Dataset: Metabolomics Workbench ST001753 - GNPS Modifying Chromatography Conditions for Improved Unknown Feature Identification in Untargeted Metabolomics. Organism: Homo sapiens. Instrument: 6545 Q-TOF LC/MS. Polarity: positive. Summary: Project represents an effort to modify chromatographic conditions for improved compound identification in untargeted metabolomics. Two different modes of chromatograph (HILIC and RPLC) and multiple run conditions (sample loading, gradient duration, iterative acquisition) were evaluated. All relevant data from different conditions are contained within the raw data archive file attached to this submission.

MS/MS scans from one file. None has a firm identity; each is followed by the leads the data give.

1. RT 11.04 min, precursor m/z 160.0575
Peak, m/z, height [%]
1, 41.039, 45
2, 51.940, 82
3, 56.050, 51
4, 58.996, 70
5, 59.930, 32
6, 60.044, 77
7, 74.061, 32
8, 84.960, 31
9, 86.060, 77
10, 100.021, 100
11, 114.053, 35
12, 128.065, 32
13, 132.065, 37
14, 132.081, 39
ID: Losses from the precursor: CH2O2 to 114.053. Low-mass fragments fit 74.061 C3H8NO+, 60.044 C2H6NO+. Formula: undetermined. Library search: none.

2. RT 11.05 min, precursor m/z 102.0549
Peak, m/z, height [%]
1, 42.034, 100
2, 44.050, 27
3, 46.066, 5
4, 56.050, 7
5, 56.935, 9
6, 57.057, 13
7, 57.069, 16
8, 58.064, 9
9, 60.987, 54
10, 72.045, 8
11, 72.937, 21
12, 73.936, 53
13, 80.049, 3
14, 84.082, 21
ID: Ion C4H8NO2+, likely [M+H]+ of C4H7NO2; structure open. Much of the strong signal is not assigned to this ion.

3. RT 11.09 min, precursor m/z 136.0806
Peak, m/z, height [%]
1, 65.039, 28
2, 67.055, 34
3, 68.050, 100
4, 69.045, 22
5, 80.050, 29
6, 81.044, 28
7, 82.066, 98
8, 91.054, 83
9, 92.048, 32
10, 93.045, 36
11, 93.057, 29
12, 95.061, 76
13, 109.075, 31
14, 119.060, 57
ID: Formula: undetermined. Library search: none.

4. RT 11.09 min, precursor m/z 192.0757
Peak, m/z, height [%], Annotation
1, 81.045, 8, C4H5N2+
2, 84.961, 5, 
3, 93.045, 12, C5H5N2+ loss of C4H5NO2
4, 94.053, 100, 
5, 104.048, 5, 
6, 108.068, 6, 
7, 111.068, 6, 
8, 120.056, 5, C6H6N3+ loss of C3H4O2
9, 121.076, 8, C7H9N2+ loss of C2HNO2
10, 130.032, 6, 
11, 133.062, 14, 
12, 148.087, 52, C8H10N3+ loss of CO2
13, 164.067, 5, 
14, 192.075, 6, C9H10N3O2+ precursor
ID: Ion formula probably C9H10N3O2+. Estimated probability 0.60.

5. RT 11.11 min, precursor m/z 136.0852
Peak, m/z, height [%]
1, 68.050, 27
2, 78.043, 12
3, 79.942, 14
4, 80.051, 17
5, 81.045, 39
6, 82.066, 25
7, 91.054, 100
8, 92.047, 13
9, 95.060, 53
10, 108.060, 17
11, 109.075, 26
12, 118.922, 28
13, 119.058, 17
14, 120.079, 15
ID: Losses from the precursor: NH3 to 119.058, HCN to 109.075. Low-mass fragments fit 95.060 C5H7N2+, 91.054 C7H7+, 81.045 C4H5N2+, 68.050 C4H6N+. Often a marker: 91.054 (benzyl or tropylium); isomers are possible. Formula: undetermined. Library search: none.

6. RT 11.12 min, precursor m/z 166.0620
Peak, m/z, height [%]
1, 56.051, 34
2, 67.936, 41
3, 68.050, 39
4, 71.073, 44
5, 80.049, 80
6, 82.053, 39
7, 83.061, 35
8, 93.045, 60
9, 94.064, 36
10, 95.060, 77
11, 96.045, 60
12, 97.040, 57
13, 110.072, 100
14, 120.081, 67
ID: Low-mass fragments fit 97.040 C4H5N2O+, 83.061 C4H7N2+, 80.049 C5H6N+, 68.050 C4H6N+, 56.051 C3H6N+. Ranked ion formulas (unconfirmed): C7H8N3O2+ (66% of fragment height). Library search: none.

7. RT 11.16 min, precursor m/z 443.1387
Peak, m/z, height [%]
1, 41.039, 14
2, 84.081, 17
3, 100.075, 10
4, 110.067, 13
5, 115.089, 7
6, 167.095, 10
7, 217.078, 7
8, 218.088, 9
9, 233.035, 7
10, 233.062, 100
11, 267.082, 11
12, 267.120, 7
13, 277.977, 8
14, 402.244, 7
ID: Low-mass fragments fit 84.081 C5H10N+, 41.039 C3H5+. Often a marker: 84.081 (lysine or pipecolate immonium); isomers are possible. Formula: undetermined. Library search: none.

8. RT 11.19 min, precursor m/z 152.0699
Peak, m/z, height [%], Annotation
1, 43.018, 100, C2H3O+
2, 67.052, 18, 
3, 73.012, 23, 
4, 81.056, 18, 
5, 92.049, 26, C6H6N+ loss of C2H4O2
6, 94.064, 20, C6H8N+ loss of C2H2O2
7, 107.036, 19, 
8, 107.049, 28, C7H7O+ loss of CH3NO
9, 109.049, 16, 
10, 110.060, 62, C6H8NO+ loss of C2H2O
11, 116.051, 46, 
12, 117.033, 19, C8H5O+ loss of H2O + NH3
13, 117.053, 25, 
14, 152.070, 21, C8H10NO2+ precursor
ID: Ion C8H10NO2+, likely [M+H]+ of C8H9NO2; structure open. Estimated probability 0.85.

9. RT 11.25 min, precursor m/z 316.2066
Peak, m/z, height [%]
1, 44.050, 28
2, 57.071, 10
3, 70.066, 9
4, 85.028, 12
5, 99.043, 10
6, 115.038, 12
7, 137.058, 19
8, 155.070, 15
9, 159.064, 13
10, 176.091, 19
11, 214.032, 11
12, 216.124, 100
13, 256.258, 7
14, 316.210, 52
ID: Low-mass fragments fit 85.028 C4H5O2+, 70.066 C4H8N+, 57.071 C4H9+, 44.050 C2H6N+. Formula: undetermined. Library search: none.

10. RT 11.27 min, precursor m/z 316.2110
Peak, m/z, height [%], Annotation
1, 44.050, 19, C2H6N+
2, 85.028, 21, C4H5O2+
3, 100.112, 9, C6H14N+
4, 115.039, 14, C5H7O3+
5, 127.076, 8, C7H11O2+
6, 137.057, 12, 
7, 138.989, 10, 
8, 159.064, 27, C7H11O4+
9, 176.091, 30, C7H14NO4+
10, 197.054, 8, 
11, 216.122, 100, C10H18NO4+
12, 270.039, 13, 
13, 271.047, 9, 
14, 316.211, 64, C16H30NO5+ precursor
ID: Ion C16H30NO5+, likely [M+H]+ of C16H29NO5; structure open. Likely class: Fatty Acyls. Estimated probability 0.80.
Structure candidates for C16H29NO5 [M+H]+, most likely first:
  COC(=O)CCC(=O)OCCN1C(C)(C)CC(O)CC1(C)C 0.38
  C=C(CC(=O)OC)OOCCN1C(C)(C)CC(O)CC1(C)C 0.17
  none of these 0.45

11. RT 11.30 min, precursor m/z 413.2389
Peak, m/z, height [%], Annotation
1, 70.065, 18, C4H8N+
2, 74.060, 21, C3H8NO+
3, 87.100, 18, 
4, 116.071, 14, C5H10NO2+
5, 169.131, 91, 
6, 170.137, 21, 
7, 181.068, 13, 
8, 181.097, 15, C9H13N2O2+
9, 197.127, 100, C10H17N2O2+
10, 199.107, 19, C9H15N2O3+
11, 217.116, 58, C9H17N2O4+
12, 261.210, 14, 
13, 298.177, 85, 
14, 413.240, 17, C19H33N4O6+ precursor
ID: Ion C19H33N4O6+, likely [M+H]+ of C19H32N4O6; structure open. Estimated probability 0.77.
Structure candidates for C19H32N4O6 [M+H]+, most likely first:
  CC(C)C(NC(=O)C1CCCN1)C(=O)NC(C(=O)N1CCCC1C(=O)O)C(C)O (in silico) 0.05
  CCCC(N)C(=O)N1CCCC1C(=O)NC(C(=O)N1CCCC1C(=O)O)C(C)O (in silico) 0.03
  CC(C)C(N)C(=O)N1CCCC1C(=O)NC(C(=O)N1CCCC1C(=O)O)C(C)O (in silico) 0.03
  none of these 0.89

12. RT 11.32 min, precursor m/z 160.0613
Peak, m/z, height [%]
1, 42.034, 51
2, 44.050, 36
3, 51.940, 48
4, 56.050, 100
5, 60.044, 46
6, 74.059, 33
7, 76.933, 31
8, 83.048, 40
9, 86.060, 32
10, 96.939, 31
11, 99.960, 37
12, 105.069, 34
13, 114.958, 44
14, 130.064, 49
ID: Ion formula probably C6H10NO4+. The call may need more than this one scan.

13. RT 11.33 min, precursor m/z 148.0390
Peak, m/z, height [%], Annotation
1, 41.039, 12, 
2, 56.049, 15, 
3, 59.930, 14, 
4, 65.039, 52, C5H5+ loss of C3HNO2
5, 77.039, 23, C6H5+ loss of C2HNO2
6, 84.045, 17, 
7, 85.048, 100, 
8, 92.049, 45, C6H6N+ loss of C2O2
9, 93.034, 9, C6H5O+ loss of C2HNO
10, 102.034, 72, C7H4N+ loss of CH2O2
11, 102.953, 10, 
12, 120.084, 16, 
13, 130.029, 25, 
14, 148.038, 72, C8H6NO2+ precursor
ID: Ion C8H6NO2+, likely [M+H]+ of C8H5NO2; structure open. Estimated probability 0.88.
Structure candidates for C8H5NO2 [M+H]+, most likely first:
  Indole-5,6-quinone, O=C1C=c2cc[nH]c2=CC1=O 0.23
  Phthalimide, O=C1N=C(O)c2ccccc21 0.18
  5-hydroxyindol-2-one, O=C1C=c2cc(O)ccc2=N1 (in silico) 0.03
  none of these 0.56

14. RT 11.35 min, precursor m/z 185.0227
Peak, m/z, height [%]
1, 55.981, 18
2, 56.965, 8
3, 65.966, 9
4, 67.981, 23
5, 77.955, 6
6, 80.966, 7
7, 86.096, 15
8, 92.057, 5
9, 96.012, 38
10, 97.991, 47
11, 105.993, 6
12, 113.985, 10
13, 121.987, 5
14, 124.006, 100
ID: Losses from the precursor: C5H7NO3 to 55.981. Formula: undetermined. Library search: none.

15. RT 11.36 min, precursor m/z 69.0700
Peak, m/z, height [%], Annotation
1, 40.019, 4, 
2, 41.039, 100, C3H5+ loss of C2H4
3, 41.063, 4, 
4, 42.010, 3, 
5, 42.035, 59, 
6, 53.039, 5, C4H5+ loss of CH4
ID: Ion formula C5H9+; adduct and structure open. Estimated probability 0.99.

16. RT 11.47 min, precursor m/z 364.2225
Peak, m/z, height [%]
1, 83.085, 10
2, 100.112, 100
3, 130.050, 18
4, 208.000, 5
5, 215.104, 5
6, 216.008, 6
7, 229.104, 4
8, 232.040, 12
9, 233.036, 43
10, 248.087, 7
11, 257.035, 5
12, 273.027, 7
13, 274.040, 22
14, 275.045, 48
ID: Low-mass fragments fit 130.050 C5H8NO3+, 100.112 C6H14N+, 83.085 C6H11+. Formula: undetermined. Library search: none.

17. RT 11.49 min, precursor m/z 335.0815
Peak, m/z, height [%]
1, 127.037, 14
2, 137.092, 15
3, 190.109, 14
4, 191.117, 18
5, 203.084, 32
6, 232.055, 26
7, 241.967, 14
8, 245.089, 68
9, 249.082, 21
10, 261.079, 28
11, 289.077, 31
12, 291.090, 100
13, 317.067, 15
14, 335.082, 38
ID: Losses from the precursor: CO2 to 291.090, CH2O2 to 289.077, C3H2O3 to 249.082. Formula: undetermined. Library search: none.

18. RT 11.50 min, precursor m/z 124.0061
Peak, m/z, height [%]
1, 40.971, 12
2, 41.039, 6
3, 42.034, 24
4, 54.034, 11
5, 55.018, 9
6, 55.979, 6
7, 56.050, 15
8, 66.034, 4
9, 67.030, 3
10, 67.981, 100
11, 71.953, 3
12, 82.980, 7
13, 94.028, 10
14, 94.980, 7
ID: Low-mass fragments fit 42.034 C2H4N+. Formula: undetermined. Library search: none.

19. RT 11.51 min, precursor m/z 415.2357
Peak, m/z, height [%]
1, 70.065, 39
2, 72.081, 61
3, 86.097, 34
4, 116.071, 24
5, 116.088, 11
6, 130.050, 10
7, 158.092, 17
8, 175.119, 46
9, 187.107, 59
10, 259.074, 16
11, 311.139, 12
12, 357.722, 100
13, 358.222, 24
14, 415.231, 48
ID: Low-mass fragments fit 130.050 C5H8NO3+, 116.071 C5H10NO2+, 86.097 C5H12N+, 72.081 C4H10N+, 70.065 C4H8N+. Often a marker: 86.097 (leucine or isoleucine immonium), 70.065 (proline immonium); isomers are possible. Formula: undetermined. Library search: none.

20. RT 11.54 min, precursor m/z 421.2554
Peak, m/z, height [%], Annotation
1, 60.056, 6, 
2, 70.064, 9, C4H8N+
3, 72.082, 14, C4H10N+
4, 120.081, 12, C8H10N+
5, 158.093, 7, C6H12N3O2+
6, 175.118, 63, C6H15N4O2+
7, 219.146, 9, 
8, 247.139, 9, C9H19N4O4+
9, 275.044, 7, 
10, 305.158, 13, C15H21N4O3+
11, 307.089, 7, 
12, 309.075, 5, 
13, 311.088, 5, 
14, 421.255, 100, C20H33N6O4+ precursor
ID: Ion C20H33N6O4+, likely [M+H]+ of C20H32N6O4; structure open. Estimated probability 0.82.
Structure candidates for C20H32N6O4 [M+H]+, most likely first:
  phenylalanylvalylarginine, CC(C)C(NC(=O)C(N)Cc1ccccc1)C(=O)NC(CCCN=C(N)N)C(=O)O 0.18
  Val-Phe-Arg, CC(C)C(N)C(=O)NC(Cc1ccccc1)C(=O)NC(CCCN=C(N)N)C(=O)O 0.18
  CC(C)C(NC(=O)C(N)Cc1ccccc1)C(=O)NC(CCCNC(N)=O)C(N)=O (in silico) 0.03
  none of these 0.61

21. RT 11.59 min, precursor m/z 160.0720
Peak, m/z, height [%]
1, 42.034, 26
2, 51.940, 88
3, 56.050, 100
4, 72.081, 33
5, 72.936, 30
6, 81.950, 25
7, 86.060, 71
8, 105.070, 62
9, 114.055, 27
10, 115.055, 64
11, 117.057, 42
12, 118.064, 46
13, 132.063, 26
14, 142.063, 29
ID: Low-mass fragments fit 114.055 C5H8NO2+, 105.070 C8H9+, 86.060 C4H8NO+, 72.081 C4H10N+, 56.050 C3H6N+, 42.034 C2H4N+. Formula: undetermined. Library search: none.

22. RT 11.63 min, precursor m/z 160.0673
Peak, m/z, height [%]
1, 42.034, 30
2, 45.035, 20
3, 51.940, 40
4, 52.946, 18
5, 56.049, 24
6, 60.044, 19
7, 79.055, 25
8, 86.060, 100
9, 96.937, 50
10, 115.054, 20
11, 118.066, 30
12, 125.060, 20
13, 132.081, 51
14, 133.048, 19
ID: Low-mass fragments fit 86.060 C4H8NO+, 60.044 C2H6NO+. Formula: undetermined. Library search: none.

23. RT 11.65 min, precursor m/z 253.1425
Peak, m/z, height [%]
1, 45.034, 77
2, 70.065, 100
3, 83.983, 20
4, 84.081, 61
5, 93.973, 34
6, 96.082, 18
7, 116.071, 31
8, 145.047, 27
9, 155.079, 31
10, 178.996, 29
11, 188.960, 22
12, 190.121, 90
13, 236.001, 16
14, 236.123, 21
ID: Low-mass fragments fit 116.071 C5H10NO2+, 84.081 C5H10N+, 70.065 C4H8N+, 45.034 C2H5O+. Often a marker: 84.081 (lysine or pipecolate immonium), 70.065 (proline immonium); isomers are possible. Formula: undetermined. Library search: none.

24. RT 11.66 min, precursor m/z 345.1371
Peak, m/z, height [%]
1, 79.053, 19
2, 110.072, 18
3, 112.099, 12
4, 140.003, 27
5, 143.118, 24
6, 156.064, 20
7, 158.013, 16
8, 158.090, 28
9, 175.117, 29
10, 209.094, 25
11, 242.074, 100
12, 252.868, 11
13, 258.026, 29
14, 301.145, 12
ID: Low-mass fragments fit 143.118 C7H15N2O+. Formula: undetermined. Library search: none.

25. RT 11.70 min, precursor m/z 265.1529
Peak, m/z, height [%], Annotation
1, 72.081, 5, C4H10N+
2, 83.060, 7, C4H7N2+
3, 84.044, 39, C4H6NO+
4, 85.028, 9, C4H5O2+
5, 91.054, 26, C7H7+
6, 93.068, 3, 
7, 101.070, 3, 
8, 102.055, 4, C4H8NO2+
9, 103.056, 4, 
10, 120.081, 100, C8H10N+
11, 130.049, 80, C5H8NO3+
12, 136.075, 10, C8H10NO+
13, 147.075, 11, C5H11N2O3+
14, 203.144, 4, 
ID: Tentatively Phenylalanylvaline, CC(C)C(NC(=O)C(N)Cc1ccccc1)C(=O)O or a related isomer (C14H20N2O3, [M+H]+). Likely class: Carboxylic acids and derivatives. Estimated probability 0.60.
Structure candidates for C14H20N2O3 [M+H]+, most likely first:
  Phenylalanylvaline, CC(C)C(NC(=O)C(N)Cc1ccccc1)C(=O)O 0.60
  none of these 0.40

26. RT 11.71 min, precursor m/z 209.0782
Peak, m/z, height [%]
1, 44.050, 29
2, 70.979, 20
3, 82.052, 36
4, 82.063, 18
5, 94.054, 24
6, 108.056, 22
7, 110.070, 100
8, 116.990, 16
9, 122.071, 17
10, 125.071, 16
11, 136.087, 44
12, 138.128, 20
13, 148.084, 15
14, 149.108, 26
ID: Low-mass fragments fit 44.050 C2H6N+. Formula: undetermined. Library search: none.

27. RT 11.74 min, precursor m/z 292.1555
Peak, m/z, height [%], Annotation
1, 58.066, 11, C3H8N+
2, 69.070, 16, C5H9+
3, 114.055, 12, 
4, 114.127, 75, C7H16N+
5, 132.066, 100, 
6, 136.049, 6, 
7, 157.084, 8, 
8, 160.059, 46, 
9, 174.867, 6, 
10, 179.036, 55, C9H8ClN2+
11, 228.114, 6, 
12, 247.099, 33, C14H16ClN2+ loss of C2H7N
13, 274.130, 8, 
14, 292.154, 20, C16H23ClN3+ precursor
ID: Ion C16H23ClN3+, likely [M+H]+ of C16H22ClN3; structure open. Likely class: Quinolines and derivatives. Estimated probability 0.97.
Structure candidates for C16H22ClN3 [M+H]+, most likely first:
  Desethylchloroquine, CCNCCCC(C)Nc1ccnc2cc(Cl)ccc12 0.50
  none of these 0.50

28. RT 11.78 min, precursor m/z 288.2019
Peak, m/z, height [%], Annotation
1, 70.066, 51, C4H8N+
2, 85.027, 34, 
3, 86.096, 46, C5H12N+
4, 95.084, 23, C7H11+
5, 165.873, 24, 
6, 166.872, 24, 
7, 175.118, 100, C6H15N4O2+
8, 182.865, 24, 
9, 185.103, 37, C7H13N4O2+
10, 196.067, 24, 
11, 258.194, 23, C11H24N5O2+ loss of CH2O
12, 271.076, 30, 
13, 271.105, 33, 
14, 288.202, 24, C12H26N5O3+ precursor
ID: Ion C12H26N5O3+, likely [M+H]+ of C12H25N5O3; structure open. Likely class: Carboxylic acids and derivatives. Estimated probability 0.76.
Structure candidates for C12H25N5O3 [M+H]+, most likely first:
  LR dipeptide, CC(C)CC(N)C(=O)NC(CCCN=C(N)N)C(=O)O 0.15
  isoleucylarginine, CCC(C)C(N)C(=O)NC(CCCN=C(N)N)C(=O)O 0.11
  Arginylleucine, CC(C)CC(NC(=O)C(N)CCCNC(=N)N)C(=O)O 0.04
  none of these 0.70

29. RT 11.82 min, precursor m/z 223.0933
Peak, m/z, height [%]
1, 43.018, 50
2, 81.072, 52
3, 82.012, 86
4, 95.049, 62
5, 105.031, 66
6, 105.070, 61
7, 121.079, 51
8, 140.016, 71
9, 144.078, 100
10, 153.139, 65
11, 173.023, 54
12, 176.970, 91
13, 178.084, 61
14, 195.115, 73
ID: Low-mass fragments fit 43.018 C2H3O+. Formula: undetermined. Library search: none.
